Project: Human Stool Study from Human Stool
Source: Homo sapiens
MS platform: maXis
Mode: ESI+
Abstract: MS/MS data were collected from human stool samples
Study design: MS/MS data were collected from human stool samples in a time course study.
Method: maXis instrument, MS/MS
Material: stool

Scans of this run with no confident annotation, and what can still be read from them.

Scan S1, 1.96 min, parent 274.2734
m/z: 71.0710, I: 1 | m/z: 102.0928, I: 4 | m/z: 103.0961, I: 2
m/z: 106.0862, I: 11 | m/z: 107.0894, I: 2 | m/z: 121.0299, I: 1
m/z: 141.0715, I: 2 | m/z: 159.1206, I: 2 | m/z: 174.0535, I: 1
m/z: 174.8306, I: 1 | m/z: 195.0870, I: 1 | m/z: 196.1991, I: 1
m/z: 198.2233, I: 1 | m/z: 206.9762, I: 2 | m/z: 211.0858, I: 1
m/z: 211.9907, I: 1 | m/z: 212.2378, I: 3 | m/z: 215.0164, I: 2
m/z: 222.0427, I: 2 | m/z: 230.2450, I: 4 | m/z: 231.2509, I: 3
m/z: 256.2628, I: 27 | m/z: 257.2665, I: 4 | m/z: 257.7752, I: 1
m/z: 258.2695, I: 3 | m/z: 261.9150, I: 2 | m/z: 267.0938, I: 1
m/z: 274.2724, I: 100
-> Ion C16H36NO2+, likely [M+H]+ of C16H35NO2; structure open.
Possible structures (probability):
- Palmitic acid, CCCCCCCCCCCCCCCC(=O)O as [M+NH4]+: 13%
- Lauryldiethanolamine, CCCCCCCCCCCCN(CCO)CCO as [M+H]+: 4%
- other: 83%
Peaks:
- 102.0928 C5H12NO+
- 106.0862 C4H12NO2+
- 198.2233 C13H28N+ loss of C3H8O2
- 212.2378 C14H30N+ loss of C2H6O2
- 256.2628 C16H34NO+ loss of H2O
- 274.2724 C16H36NO2+ (precursor)

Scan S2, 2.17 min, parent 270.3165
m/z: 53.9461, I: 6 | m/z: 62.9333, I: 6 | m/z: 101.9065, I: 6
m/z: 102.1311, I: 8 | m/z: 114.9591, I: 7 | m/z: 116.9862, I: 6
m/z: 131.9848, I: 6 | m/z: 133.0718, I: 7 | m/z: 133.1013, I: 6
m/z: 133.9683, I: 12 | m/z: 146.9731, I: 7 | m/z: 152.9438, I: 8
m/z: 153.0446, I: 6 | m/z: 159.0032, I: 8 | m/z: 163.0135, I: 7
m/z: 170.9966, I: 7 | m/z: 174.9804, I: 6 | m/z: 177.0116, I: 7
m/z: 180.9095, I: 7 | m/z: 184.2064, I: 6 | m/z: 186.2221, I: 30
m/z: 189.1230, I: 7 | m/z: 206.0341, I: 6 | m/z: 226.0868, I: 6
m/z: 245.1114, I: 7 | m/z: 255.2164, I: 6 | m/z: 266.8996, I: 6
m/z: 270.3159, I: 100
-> Tentative composition C18H40N+.

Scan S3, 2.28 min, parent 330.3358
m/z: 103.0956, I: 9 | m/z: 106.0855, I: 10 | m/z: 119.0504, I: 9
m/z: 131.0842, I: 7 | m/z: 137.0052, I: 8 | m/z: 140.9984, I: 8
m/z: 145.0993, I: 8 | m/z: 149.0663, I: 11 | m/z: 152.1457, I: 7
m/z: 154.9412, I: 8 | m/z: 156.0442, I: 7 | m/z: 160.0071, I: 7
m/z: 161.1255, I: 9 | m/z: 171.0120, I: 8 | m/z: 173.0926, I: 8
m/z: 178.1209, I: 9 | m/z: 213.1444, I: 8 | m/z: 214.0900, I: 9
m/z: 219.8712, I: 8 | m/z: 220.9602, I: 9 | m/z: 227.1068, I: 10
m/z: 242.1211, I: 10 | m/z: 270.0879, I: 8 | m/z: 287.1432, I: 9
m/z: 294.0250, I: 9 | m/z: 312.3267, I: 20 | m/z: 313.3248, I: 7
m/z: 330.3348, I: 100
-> Tentative composition C20H44NO2+.

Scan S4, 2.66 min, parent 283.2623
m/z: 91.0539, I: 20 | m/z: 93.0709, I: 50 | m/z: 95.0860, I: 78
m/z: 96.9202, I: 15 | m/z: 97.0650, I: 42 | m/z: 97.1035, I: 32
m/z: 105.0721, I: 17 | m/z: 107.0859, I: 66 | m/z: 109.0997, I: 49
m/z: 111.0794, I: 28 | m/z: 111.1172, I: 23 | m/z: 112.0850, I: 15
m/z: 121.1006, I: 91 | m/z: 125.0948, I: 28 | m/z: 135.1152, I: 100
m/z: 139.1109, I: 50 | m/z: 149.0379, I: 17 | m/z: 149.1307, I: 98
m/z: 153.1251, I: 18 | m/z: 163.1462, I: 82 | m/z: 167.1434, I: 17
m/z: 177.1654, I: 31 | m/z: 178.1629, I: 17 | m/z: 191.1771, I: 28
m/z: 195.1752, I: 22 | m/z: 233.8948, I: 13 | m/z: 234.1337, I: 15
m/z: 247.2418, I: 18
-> Tentative composition C18H35O2+.
Peaks:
- 91.0539 C7H7+
- 93.0709 C7H9+
- 95.0860 C7H11+
- 97.0650 C6H9O+
- 107.0859 C8H11+
- 109.0997 C8H13+
- 111.0794 C7H11O+
- 111.1172 C8H15+
- 121.1006 C9H13+
- 125.0948 C8H13O+
- 135.1152 C10H15+
- 139.1109 C9H15O+
- 149.1307 C11H17+
- 167.1434 C11H19O+
- 195.1752 C13H23O+ loss of C5H12O
- 247.2418 C18H31+ loss of 2 H2O

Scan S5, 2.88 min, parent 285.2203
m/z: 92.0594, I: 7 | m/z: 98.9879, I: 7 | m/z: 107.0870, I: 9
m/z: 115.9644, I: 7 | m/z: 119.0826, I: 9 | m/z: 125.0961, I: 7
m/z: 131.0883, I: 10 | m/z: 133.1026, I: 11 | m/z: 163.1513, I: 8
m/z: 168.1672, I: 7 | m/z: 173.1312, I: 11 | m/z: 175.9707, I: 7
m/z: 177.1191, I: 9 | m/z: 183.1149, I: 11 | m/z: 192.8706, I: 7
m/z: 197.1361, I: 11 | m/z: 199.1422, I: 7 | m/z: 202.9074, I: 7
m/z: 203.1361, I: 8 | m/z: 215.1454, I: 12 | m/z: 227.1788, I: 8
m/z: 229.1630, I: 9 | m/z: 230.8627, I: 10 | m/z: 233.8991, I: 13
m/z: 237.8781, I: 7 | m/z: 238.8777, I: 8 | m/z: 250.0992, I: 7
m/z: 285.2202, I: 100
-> Tentative composition C20H29O+.

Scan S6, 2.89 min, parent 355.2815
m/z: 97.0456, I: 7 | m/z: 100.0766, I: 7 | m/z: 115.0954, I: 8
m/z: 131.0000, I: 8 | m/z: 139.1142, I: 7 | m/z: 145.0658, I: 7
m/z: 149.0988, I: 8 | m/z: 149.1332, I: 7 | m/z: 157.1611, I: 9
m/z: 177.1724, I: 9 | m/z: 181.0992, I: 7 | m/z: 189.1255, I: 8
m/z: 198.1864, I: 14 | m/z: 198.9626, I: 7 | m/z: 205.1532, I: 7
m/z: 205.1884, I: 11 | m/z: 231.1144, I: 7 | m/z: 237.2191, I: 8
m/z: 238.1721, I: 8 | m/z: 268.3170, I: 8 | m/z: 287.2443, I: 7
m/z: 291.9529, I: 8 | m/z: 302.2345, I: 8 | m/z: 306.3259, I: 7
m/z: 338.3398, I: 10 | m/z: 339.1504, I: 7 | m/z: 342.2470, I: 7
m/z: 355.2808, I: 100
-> Tentative composition C21H39O4+. The call may need more than this one scan.

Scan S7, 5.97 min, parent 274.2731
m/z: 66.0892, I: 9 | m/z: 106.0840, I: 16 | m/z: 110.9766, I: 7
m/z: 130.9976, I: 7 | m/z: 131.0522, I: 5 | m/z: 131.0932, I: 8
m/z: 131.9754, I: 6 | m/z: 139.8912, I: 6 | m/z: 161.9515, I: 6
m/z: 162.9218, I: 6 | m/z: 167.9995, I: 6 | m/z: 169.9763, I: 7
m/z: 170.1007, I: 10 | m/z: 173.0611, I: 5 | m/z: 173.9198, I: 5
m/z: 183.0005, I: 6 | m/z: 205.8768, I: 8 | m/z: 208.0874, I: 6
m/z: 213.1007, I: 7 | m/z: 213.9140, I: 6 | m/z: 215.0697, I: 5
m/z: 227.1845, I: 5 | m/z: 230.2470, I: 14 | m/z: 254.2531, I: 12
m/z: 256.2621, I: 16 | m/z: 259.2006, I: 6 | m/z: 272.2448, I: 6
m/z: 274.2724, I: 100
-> Tentative composition C16H36NO2+.

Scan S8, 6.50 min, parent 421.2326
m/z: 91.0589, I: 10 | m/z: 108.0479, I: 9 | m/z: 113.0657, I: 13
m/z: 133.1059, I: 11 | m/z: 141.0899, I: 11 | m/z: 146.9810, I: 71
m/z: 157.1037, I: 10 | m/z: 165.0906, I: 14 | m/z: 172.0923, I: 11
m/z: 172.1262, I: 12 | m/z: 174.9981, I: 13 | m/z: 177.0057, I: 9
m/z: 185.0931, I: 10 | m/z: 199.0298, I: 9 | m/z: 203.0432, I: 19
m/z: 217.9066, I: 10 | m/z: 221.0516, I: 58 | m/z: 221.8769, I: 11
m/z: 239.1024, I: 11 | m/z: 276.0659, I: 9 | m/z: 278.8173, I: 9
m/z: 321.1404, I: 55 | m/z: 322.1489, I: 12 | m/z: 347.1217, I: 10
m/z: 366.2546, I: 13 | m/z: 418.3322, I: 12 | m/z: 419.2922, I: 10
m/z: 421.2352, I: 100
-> Tentatively Tri(butoxyethyl)phosphate, CCCCOCCOP(=O)(OCCOCCCC)OCCOCCCC (C18H39O7P, [M+Na]+).

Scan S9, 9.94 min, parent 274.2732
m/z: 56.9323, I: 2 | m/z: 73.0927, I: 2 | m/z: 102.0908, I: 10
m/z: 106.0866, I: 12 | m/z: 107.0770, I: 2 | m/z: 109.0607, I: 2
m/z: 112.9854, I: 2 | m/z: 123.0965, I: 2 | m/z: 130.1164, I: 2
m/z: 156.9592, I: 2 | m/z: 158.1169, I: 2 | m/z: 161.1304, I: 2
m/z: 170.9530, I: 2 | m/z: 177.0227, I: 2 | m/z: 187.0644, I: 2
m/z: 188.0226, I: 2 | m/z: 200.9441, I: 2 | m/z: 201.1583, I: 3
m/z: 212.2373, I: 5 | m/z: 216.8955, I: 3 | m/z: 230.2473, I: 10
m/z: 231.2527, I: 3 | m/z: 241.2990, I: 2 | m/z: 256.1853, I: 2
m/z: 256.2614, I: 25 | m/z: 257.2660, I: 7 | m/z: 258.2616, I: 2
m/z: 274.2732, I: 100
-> Tentative composition C16H36NO2+.
Possible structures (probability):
- Palmitic acid, CCCCCCCCCCCCCCCC(=O)O as [M+NH4]+: 24%
- Lauryldiethanolamine, CCCCCCCCCCCCN(CCO)CCO as [M+H]+: 5%
- other: 71%
Peaks:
- 102.0908 C5H12NO+
- 106.0866 C4H12NO2+
- 212.2373 C14H30N+ loss of C2H6O2
- 230.2473 C14H32NO+ loss of C2H4O
- 256.2614 C16H34NO+ loss of H2O
- 274.2732 C16H36NO2+ (precursor)

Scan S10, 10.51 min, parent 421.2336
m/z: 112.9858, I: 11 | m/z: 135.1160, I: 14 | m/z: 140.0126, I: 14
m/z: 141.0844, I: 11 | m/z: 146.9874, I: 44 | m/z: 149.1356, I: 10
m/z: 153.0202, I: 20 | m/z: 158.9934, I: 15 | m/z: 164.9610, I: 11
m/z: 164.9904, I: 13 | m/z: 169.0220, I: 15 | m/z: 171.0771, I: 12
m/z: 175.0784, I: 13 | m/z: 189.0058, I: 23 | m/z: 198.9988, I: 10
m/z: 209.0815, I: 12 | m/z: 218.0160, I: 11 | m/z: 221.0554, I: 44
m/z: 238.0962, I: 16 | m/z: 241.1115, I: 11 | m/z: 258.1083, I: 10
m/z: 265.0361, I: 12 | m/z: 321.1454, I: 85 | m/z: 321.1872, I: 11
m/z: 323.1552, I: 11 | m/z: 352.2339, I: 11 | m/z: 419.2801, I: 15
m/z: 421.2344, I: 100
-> Best structure, with high confidence: Tri(butoxyethyl)phosphate, CCCCOCCOP(=O)(OCCOCCCC)OCCOCCCC (C18H39O7P, [M+Na]+).

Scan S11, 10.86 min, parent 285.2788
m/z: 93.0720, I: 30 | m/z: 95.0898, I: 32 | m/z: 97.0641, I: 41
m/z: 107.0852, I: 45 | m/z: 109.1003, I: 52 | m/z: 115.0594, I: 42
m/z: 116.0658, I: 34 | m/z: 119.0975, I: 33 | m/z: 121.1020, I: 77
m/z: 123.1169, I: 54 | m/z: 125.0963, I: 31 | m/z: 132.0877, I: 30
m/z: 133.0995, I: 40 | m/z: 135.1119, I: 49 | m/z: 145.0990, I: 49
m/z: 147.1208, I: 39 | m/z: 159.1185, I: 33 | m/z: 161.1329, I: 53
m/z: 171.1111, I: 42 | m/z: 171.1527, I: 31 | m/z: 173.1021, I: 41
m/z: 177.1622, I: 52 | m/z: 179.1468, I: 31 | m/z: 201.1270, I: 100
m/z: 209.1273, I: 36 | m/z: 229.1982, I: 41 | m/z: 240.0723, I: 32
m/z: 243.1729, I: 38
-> Tentative composition C18H37O2+.

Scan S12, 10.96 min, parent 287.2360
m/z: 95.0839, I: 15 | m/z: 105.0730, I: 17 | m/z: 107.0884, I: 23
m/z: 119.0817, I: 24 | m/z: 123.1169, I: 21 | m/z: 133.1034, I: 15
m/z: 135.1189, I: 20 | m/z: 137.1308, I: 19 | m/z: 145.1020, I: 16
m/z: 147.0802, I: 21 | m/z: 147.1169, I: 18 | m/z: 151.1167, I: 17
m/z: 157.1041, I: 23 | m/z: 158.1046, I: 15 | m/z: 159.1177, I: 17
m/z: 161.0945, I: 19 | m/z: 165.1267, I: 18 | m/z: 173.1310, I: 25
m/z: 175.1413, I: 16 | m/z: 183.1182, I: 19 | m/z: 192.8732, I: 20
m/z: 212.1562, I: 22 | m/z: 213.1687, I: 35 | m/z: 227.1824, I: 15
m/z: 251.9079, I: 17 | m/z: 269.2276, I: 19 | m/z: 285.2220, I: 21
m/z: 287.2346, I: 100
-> Tentative composition C20H31O+. Much of the strong signal is not assigned to this ion.

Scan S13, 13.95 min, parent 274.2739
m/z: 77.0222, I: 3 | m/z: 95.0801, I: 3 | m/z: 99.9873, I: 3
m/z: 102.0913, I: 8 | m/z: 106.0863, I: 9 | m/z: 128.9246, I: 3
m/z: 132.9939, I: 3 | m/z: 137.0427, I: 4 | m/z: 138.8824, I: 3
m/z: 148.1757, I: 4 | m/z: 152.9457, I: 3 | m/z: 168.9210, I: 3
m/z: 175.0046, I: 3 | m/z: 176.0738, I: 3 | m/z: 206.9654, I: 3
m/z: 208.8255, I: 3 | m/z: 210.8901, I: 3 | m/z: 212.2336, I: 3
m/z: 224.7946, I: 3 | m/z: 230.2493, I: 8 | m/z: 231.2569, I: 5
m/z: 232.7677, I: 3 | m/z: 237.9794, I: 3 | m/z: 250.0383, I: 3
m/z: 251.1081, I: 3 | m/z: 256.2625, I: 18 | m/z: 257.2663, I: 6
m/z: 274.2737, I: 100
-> Tentative composition C16H36NO2+.

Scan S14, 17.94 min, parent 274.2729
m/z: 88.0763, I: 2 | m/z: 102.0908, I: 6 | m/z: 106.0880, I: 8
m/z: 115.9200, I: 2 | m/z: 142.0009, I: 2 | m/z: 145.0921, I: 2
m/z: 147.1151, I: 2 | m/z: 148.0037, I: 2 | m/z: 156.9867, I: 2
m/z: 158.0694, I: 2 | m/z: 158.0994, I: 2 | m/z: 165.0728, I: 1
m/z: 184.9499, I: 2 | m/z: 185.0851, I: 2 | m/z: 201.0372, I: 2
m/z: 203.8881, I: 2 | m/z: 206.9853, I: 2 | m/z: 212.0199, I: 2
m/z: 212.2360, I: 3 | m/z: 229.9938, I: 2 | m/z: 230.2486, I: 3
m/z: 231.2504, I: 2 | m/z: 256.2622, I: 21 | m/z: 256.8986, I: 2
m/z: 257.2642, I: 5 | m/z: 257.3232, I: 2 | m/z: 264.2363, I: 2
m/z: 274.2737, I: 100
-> Tentative composition C16H36NO2+.
Possible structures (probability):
- Palmitic acid, CCCCCCCCCCCCCCCC(=O)O as [M+NH4]+: 18%
- Lauryldiethanolamine, CCCCCCCCCCCCN(CCO)CCO as [M+H]+: 9%
- other: 73%
Peaks:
- 88.0763 C4H10NO+
- 102.0908 C5H12NO+
- 106.0880 C4H12NO2+
- 212.2360 C14H30N+ loss of C2H6O2
- 230.2486 C14H32NO+ loss of C2H4O
- 256.2622 C16H34NO+ loss of H2O
- 274.2737 C16H36NO2+ (precursor)

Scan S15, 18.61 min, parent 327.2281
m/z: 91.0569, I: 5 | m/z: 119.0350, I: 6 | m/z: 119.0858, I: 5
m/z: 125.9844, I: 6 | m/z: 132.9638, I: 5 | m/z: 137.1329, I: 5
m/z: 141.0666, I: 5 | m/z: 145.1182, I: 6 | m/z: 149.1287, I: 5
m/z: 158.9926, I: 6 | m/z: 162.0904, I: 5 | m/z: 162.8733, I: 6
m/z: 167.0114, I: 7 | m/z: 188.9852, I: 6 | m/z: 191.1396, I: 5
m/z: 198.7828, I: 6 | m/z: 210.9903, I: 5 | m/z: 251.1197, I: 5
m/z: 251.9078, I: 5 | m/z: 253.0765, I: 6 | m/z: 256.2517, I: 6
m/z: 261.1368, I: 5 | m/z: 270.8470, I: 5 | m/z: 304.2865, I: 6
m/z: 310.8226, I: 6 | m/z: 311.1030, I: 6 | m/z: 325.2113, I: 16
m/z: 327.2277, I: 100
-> Tentative composition C20H32NaO2+. This ion alone may not settle the call.

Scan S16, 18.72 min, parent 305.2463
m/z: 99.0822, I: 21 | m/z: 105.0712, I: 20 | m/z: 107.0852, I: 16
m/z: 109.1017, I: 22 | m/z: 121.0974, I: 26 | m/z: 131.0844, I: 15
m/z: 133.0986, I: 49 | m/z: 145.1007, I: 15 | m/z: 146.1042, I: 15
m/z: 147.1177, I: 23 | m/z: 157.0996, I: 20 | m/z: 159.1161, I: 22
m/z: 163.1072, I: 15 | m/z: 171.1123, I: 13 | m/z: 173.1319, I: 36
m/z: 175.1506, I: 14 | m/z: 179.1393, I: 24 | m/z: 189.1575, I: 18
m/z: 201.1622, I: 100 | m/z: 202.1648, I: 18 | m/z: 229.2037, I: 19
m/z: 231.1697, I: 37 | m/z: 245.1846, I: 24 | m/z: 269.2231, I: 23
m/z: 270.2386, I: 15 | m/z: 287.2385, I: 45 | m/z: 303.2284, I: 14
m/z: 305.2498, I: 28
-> The ion is C20H33O2+.

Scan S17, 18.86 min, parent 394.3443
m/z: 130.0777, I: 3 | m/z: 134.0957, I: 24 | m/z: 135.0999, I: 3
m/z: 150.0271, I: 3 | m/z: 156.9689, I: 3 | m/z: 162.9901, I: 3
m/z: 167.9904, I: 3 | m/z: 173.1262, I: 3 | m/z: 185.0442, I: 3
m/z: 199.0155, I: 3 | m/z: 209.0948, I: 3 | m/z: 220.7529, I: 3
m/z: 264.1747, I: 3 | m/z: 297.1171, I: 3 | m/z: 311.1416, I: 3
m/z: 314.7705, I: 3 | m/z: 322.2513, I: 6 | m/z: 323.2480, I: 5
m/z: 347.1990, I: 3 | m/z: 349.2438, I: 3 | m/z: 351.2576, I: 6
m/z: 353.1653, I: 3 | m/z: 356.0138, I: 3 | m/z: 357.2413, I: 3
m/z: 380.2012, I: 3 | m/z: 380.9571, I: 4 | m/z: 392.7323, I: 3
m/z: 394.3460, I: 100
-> Tentative composition C28H44N+. This scan alone may not settle the call.

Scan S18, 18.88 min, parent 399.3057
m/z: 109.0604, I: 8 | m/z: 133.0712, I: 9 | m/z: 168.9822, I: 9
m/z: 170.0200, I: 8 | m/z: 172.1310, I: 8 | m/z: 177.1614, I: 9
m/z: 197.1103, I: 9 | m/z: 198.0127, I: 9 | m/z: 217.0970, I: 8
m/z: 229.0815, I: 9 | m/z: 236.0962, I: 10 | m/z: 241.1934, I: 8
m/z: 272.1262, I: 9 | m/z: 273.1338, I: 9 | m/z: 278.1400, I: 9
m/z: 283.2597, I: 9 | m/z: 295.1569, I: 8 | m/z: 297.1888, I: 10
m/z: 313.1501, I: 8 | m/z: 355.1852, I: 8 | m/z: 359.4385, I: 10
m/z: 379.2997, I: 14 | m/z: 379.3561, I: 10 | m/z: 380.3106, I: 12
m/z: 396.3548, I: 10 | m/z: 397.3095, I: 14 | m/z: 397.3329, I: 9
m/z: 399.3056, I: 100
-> Tentative composition C28H40Na+. This ion alone may not settle the call.
